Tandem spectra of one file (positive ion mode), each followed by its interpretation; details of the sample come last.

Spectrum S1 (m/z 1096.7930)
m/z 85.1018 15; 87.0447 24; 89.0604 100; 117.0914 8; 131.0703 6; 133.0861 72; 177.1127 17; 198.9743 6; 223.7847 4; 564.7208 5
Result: Low-mass fragments fit 133.0861 C6H13O3+, 117.0914 C6H13O2+, 89.0604 C4H9O2+, 87.0447 C4H7O2+, 85.1018 C6H13+. Commonly read as 133.0861 (polyethylene glycol unit), 89.0604 (polyethylene glycol unit), though other structures fit. No formula scored well. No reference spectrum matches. Retention 22.6 min.

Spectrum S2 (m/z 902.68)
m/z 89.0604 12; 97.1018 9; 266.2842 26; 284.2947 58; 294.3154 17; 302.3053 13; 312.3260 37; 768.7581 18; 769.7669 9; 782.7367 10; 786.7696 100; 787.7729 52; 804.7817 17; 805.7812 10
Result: Low-mass fragments fit 97.1018 C7H13+, 89.0604 C4H9O2+. No formula scored well. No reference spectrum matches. Retention 22.6 min.

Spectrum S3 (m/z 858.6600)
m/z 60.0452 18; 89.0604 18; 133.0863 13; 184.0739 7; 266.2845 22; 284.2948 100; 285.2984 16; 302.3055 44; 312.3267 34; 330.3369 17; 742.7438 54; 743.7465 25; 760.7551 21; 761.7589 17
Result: Low-mass fragments fit 133.0863 C6H13O3+, 89.0604 C4H9O2+, 60.0452 C2H6NO+. Commonly read as 89.0604 (polyethylene glycol unit), though other structures fit. No formula scored well. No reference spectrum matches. Retention 22.6 min.

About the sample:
Sample origin: Nostoc punctiforme
Mass spectrometer: Q Exactive
Preparation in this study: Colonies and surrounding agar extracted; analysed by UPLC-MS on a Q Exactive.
Strain: ATCC 29133 (PCC 73102)
Genotype: wild type
Data set: Nostoc punctiforme ATCC 29133
